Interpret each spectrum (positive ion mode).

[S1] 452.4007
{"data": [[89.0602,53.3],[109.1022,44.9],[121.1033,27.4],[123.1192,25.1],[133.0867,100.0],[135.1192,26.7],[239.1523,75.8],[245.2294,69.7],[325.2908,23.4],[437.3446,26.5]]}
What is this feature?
Small ions: 109.1022 C8H13+, 89.0602 C4H9O2+. Elutes at 475 s.

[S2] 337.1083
{"data": [[69.0705,14.1,"C5H9+"],[81.0714,7.8,"C6H9+"],[83.0868,9.2,"C6H11+"],[93.0712,9.1,"C7H9+"],[95.0860,11.7,"C7H11+"],[107.0867,10.3,"C8H11+"],[121.1033,6.5],[135.1190,6.6],[149.1340,6.1],[337.1082,100.0,"C18H18NaO5+ precursor"]]}
What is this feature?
Ion formula probably C18H18NaO5+. A better scan would help confirm this. (p = 0.71). Elutes at 481 s.

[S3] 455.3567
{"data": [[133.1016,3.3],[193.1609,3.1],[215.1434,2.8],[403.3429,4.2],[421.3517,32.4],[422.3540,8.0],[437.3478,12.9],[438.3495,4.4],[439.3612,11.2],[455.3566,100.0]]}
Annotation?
Ion formula C30H47O3+; adduct and structure open. A better scan would help confirm this. Elutes at 485 s.

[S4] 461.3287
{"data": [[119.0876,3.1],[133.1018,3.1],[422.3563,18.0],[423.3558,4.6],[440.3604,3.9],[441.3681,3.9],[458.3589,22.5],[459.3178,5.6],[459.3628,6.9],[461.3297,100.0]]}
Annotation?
Small ions: 133.1018 C10H13+. Elutes at 485 s.

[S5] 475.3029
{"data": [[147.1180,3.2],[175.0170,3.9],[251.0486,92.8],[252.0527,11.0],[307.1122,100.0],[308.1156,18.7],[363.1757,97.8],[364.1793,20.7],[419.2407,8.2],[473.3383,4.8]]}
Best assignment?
C28H44O4P+; most likely C28H43O4P as [M+H]+. No structure assigned. Elutes at 488 s.

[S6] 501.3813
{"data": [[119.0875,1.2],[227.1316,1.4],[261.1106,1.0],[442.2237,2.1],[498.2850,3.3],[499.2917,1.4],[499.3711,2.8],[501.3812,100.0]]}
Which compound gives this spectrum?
Ion formula probably C26H54NaO7+. Another ion of the same compound would help confirm this. Elutes at 489 s.

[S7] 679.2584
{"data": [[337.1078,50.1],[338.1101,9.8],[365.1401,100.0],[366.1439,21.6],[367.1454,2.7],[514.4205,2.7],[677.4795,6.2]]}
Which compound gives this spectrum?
Candidate ion formulas, none certain: C31H44NaO15+ 0.15. Elutes at 490 s.

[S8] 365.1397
{"data": [[105.0323,5.5],[243.1022,10.3,"C15H15O3+"],[337.2062,4.5],[365.1394,100.0,"C20H22NaO5+ precursor"]]}
Identity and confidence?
Ion formula probably C20H22NaO5+. A better scan would help confirm this. (p = 0.78). Elutes at 492 s.

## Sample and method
Source: Homo sapiens
MS platform: maXis
Preparation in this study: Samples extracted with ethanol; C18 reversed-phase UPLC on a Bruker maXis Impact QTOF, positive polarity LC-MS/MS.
Clinical group: healthy late preterm infant
Material: feces
Method: C18 RP-UPLC maXis Impact positive mode
